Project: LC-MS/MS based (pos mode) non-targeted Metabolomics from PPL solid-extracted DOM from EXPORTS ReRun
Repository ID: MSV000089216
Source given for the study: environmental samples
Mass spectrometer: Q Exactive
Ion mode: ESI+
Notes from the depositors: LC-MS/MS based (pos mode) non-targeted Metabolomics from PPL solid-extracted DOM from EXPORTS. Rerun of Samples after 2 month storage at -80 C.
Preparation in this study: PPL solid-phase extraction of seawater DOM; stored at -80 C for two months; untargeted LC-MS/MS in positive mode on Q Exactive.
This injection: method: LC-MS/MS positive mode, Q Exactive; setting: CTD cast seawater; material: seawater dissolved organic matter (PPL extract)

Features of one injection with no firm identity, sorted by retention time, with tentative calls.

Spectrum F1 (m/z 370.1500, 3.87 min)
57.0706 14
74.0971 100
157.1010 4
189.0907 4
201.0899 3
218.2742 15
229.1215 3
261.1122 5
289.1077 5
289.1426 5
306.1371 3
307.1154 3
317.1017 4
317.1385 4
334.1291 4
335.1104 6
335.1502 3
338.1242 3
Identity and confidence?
Best ion formula, uncertain: C17H24NO8+. Confidence 0.81.
Peak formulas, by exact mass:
- m/z 289.1077 C16H17O5+ (loss of CH7NO3)
- m/z 261.1122 C15H17O4+ (loss of C2H7NO4)
- m/z 74.0971 C4H12N+
- m/z 57.0706 C4H9+

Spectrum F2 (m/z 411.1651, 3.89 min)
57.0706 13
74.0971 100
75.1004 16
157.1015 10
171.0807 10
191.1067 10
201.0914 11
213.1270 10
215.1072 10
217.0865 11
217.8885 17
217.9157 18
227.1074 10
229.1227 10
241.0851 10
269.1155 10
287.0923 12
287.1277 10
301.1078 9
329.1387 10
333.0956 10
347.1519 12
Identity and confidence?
Best ion formula, uncertain: C20H27O9+. Much of the strong signal is not assigned to this ion.

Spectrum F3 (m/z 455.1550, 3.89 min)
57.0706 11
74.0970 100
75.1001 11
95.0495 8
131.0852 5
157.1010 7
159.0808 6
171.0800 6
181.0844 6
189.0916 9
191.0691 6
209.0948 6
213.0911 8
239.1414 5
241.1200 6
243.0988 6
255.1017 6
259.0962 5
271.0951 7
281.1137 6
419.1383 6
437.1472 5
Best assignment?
Fragments with one fitting formula: 95.0495 C6H7O+, 74.0970 C4H12N+.

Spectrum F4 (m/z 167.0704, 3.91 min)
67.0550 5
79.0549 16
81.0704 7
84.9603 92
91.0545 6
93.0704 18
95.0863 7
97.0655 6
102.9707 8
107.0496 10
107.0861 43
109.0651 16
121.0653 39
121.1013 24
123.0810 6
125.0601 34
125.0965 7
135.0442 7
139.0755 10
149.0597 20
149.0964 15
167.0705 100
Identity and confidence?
The ion is C9H11O3+. Confidence 1.00.
Peak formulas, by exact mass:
- m/z 167.0705 C9H11O3+ precursor
- m/z 149.0597 C9H9O2+ (loss of H2O)
- m/z 139.0755 C8H11O2+ (loss of CO)
- m/z 135.0442 C8H7O2+ (loss of CH4O)
- m/z 125.0601 C7H9O2+ (loss of C2H2O)
- m/z 123.0810 C8H11O+ (loss of CO2)
- m/z 121.0653 C8H9O+ (loss of CH2O2)
- m/z 109.0651 C7H9O+ (loss of C2H2O2)
- m/z 107.0496 C7H7O+ (loss of C2H4O2)
- m/z 97.0655 C6H9O+ (loss of C3H2O2)
- m/z 95.0863 C7H11+ (loss of C2O3)
- m/z 93.0704 C7H9+ (loss of C2H2O3)
- m/z 91.0545 C7H7+ (loss of C2H4O3)
- m/z 81.0704 C6H9+ (loss of C3H2O3)
- m/z 79.0549 C6H7+ (loss of C3H4O3)
- m/z 67.0550 C5H7+ (loss of C4H4O3)

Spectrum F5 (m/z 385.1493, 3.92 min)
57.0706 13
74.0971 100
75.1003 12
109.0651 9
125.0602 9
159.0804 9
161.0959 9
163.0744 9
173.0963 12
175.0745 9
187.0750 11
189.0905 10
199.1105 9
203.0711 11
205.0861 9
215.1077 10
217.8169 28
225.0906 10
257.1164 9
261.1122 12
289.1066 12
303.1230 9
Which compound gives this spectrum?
C18H25O9+; most likely C18H24O9 as [M+H]+. No structure assigned. Much of the strong signal is not assigned to this ion.

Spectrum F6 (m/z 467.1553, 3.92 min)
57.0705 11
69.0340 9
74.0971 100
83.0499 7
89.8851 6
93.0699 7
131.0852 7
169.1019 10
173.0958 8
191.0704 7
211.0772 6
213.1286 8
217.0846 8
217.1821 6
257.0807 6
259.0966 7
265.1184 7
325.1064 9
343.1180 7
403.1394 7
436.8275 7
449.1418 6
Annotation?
Fragments with one fitting formula: 169.1019 C13H13+, 93.0699 C7H9+, 83.0499 C5H7O+, 74.0971 C4H12N+, 69.0340 C4H5O+, 57.0705 C4H9+.

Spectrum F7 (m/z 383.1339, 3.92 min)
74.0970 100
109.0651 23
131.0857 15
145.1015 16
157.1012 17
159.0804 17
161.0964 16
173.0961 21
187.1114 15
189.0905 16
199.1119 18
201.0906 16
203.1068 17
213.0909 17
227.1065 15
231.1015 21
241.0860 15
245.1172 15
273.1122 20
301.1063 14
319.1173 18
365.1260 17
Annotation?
C18H23O9+; most likely C18H22O9 as [M+H]+. No structure assigned. Confidence 0.93.
Peak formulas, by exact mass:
- m/z 273.1122 C16H17O4+ (loss of C2H6O5)
- m/z 245.1172 C15H17O3+ (loss of C3H6O6)
- m/z 241.0860 C15H13O3+ (loss of C3H10O6)
- m/z 231.1015 C14H15O3+ (loss of C4H8O6)
- m/z 227.1065 C15H15O2+ (loss of C3H8O7)
- m/z 213.0909 C14H13O2+ (loss of C4H10O7)
- m/z 203.1068 C13H15O2+ (loss of C5H8O7)
- m/z 199.1119 C14H15O+ (loss of C4H8O8)
- m/z 187.1114 C13H15O+ (loss of C5H8O8)
- m/z 173.0961 C12H13O+
- m/z 161.0964 C11H13O+
- m/z 159.0804 C11H11O+
- m/z 157.1012 C12H13+
- m/z 145.1015 C11H13+
- m/z 131.0857 C10H11+
- m/z 109.0651 C7H9O+

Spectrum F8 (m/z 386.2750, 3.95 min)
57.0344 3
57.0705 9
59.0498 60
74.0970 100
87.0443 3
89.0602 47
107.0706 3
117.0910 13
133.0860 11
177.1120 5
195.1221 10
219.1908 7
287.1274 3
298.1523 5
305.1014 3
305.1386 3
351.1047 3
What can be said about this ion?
Best ion formula, uncertain: C17H40NO8+. Confidence 0.53.
Peak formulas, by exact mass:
- m/z 177.1120 C8H17O4+
- m/z 133.0860 C6H13O3+
- m/z 117.0910 C6H13O2+
- m/z 89.0602 C4H9O2+
- m/z 59.0498 C3H7O+
- m/z 57.0705 C4H9+

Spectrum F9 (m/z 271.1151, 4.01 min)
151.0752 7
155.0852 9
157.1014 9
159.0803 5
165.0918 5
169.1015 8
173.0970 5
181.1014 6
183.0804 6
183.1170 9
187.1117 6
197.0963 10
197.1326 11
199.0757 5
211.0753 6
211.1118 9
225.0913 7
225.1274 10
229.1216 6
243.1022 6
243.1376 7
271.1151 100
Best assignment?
The ion is C11H20NaO6+. This ion alone may not settle the call.

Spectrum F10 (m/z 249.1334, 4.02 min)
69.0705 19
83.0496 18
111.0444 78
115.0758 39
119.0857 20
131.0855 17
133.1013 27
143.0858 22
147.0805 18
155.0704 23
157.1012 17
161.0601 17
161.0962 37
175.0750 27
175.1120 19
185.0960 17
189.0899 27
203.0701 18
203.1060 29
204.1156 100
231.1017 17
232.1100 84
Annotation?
Best ion formula, uncertain: C11H21O6+. The call may need more than this one scan.

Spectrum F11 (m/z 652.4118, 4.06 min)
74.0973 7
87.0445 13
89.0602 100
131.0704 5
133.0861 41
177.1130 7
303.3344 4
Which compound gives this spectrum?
Best ion formula, uncertain: C28H62NO15+. Class: Organooxygen compounds. Confidence 0.90.
Peak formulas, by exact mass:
- m/z 177.1130 C8H17O4+
- m/z 133.0861 C6H13O3+
- m/z 131.0704 C6H11O3+
- m/z 89.0602 C4H9O2+
- m/z 87.0445 C4H7O2+

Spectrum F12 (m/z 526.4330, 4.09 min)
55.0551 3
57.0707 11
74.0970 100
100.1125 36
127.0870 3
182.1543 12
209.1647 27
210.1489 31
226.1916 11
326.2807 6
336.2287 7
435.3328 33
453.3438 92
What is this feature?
Fragments with one fitting formula: 100.1125 C6H14N+, 74.0970 C4H12N+.

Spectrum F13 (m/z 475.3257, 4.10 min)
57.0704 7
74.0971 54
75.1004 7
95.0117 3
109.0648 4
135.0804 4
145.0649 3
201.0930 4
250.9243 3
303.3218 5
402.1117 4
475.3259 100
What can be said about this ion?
C24H44N4NaO4+; most likely C24H44N4O4 as [M+Na]+. No structure assigned. This ion alone may not settle the call. Confidence 0.76.
Peak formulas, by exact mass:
- m/z 475.3259 C24H44N4NaO4+ precursor
- m/z 145.0649 C10H9O+
- m/z 135.0804 C9H11O+
- m/z 109.0648 C7H9O+
- m/z 74.0971 C4H12N+
- m/z 57.0704 C4H9+

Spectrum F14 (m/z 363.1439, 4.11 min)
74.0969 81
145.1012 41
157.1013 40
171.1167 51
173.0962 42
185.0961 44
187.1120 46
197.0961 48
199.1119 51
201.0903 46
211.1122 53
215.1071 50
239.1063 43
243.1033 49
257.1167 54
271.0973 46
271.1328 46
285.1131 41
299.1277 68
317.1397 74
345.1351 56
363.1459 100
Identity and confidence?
C19H23O7+; most likely C19H22O7 as [M+H]+. No structure assigned. Confidence 0.90.
Peak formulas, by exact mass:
- m/z 363.1459 C19H23O7+ precursor
- m/z 345.1351 C19H21O6+ (loss of H2O)
- m/z 317.1397 C18H21O5+ (loss of CH2O2)
- m/z 299.1277 C18H19O4+ (loss of CH2O2 + H2O)
- m/z 285.1131 C17H17O4+ (loss of C2H6O3)
- m/z 271.1328 C17H19O3+ (loss of C2H4O4)
- m/z 271.0973 C16H15O4+ (loss of C3H8O3)
- m/z 215.1071 C14H15O2+ (loss of C5H8O5)
- m/z 211.1122 C15H15O+ (loss of C4H8O6)
- m/z 199.1119 C14H15O+ (loss of C5H8O6)
- m/z 197.0961 C14H13O+ (loss of C5H10O6)
- m/z 187.1120 C13H15O+ (loss of C6H8O6)
- m/z 185.0961 C13H13O+ (loss of C6H10O6)
- m/z 173.0962 C12H13O+ (loss of C7H10O6)
- m/z 171.1167 C13H15+ (loss of C6H8O7)
- m/z 157.1013 C12H13+
- m/z 145.1012 C11H13+
Possible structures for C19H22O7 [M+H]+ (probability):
- Nagilactone C, CC(C)c1oc(=O)cc2c1C(O)C1OC(=O)C3(C)C(O)C4OC4C2(C)C13 (0.12)
- not listed (0.88)

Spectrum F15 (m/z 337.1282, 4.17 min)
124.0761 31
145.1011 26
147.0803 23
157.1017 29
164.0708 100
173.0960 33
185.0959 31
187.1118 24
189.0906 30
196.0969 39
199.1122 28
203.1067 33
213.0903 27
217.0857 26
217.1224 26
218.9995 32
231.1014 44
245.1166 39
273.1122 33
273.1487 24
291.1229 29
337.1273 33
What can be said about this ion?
C17H21O7+; most likely C17H20O7 as [M+H]+. No structure assigned. A better scan would help confirm this. Confidence 0.80.
Peak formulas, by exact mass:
- m/z 337.1273 C17H21O7+ precursor
- m/z 291.1229 C16H19O5+ (loss of CH2O2)
- m/z 273.1122 C16H17O4+ (loss of CH2O2 + H2O)
- m/z 231.1014 C14H15O3+ (loss of C3H6O4)
- m/z 217.1224 C14H17O2+ (loss of C3H4O5)
- m/z 217.0857 C13H13O3+ (loss of C4H8O4)
- m/z 203.1067 C13H15O2+ (loss of C4H6O5)
- m/z 199.1122 C14H15O+ (loss of C3H6O6)
- m/z 189.0906 C12H13O2+ (loss of C5H8O5)
- m/z 187.1118 C13H15O+ (loss of C4H6O6)
- m/z 185.0959 C13H13O+ (loss of C4H8O6)
- m/z 173.0960 C12H13O+ (loss of C5H8O6)
- m/z 157.1017 C12H13+ (loss of C5H8O7)
- m/z 147.0803 C10H11O+ (loss of C7H10O6)
- m/z 145.1011 C11H13+ (loss of C6H8O7)

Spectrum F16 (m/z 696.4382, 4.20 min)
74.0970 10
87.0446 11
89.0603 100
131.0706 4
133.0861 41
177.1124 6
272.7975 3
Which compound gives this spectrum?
[M+NH4]+ of C30H62O16, probably HO-PEG15-OH, OCCOCCOCCOCCOCCOCCOCCOCCOCCOCCOCCOCCOCCOCCOCCO. Class: Organooxygen compounds. Confidence 0.88.
Peak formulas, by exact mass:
- m/z 177.1124 C8H17O4+ (piece *CCOCCOCCOCCO)
- m/z 133.0861 C6H13O3+ (piece *CCOCCOCCO)
- m/z 89.0603 C4H9O2+ (piece *CCOCCO)
- m/z 87.0446 C4H7O2+
Possible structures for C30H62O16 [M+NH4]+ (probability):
- HO-PEG15-OH, OCCOCCOCCOCCOCCOCCOCCOCCOCCOCCOCCOCCOCCOCCOCCO (0.88)
- not listed (0.12)

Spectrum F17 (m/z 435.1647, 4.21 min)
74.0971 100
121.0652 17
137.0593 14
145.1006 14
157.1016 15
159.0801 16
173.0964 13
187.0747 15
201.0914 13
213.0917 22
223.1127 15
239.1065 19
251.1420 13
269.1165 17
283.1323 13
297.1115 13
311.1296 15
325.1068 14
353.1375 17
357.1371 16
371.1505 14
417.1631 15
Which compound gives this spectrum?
Best ion formula, uncertain: C22H27O9+. A better scan would help confirm this.

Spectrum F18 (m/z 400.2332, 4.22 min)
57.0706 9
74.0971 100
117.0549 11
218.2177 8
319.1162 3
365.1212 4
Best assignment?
Fragments with one fitting formula: 117.0549 C5H9O3+, 74.0971 C4H12N+. Candidate ion formulas, none certain: C20H34NO7+ 0.26.

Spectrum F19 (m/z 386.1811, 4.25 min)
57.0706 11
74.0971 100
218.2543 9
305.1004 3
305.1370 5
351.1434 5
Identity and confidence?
Best ion formula, uncertain: C18H28NO8+. This ion alone may not settle the call. Confidence 0.89.
Peak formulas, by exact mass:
- m/z 57.0706 C4H9+

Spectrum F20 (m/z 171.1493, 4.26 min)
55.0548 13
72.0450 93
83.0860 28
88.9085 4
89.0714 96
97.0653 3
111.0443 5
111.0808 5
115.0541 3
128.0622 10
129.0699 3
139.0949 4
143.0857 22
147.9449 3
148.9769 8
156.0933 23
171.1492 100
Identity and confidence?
[M+H]+ of C9H18N2O; best candidate, uncertain: 3-Cyclohexyl-1,1-dimethylurea, CN(C)C(=O)NC1CCCCC1. Confidence 0.54.
Peak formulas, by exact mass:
- m/z 171.1492 C9H19N2O+ precursor
- m/z 111.0808 C7H11O+ (loss of C2H8N2)
- m/z 89.0714 C3H9N2O+ (loss of C6H10)
- m/z 83.0860 C6H11+ (loss of C3H8N2O)
- m/z 72.0450 C3H6NO+ (loss of C6H13N)
- m/z 55.0548 C4H7+ (loss of C5H12N2O)
Possible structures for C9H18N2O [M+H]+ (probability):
- 3-Cyclohexyl-1,1-dimethylurea, CN(C)C(=O)NC1CCCCC1 (0.54)
- not listed (0.46)

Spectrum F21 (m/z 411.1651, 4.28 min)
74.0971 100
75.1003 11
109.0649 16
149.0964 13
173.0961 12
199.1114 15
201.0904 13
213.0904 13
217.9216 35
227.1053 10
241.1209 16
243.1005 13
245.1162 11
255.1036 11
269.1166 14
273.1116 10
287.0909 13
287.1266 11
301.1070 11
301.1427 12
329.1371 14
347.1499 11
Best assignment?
The ion is C20H27O9+. A better scan would help confirm this.

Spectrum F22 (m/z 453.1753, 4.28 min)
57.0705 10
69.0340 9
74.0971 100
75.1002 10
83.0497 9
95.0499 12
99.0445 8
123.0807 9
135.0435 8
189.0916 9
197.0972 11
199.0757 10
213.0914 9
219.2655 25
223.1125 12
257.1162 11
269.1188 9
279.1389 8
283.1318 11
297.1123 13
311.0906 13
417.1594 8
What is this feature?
Best ion formula, uncertain: C22H29O10+. A better scan would help confirm this. Much of the strong signal is not assigned to this ion.
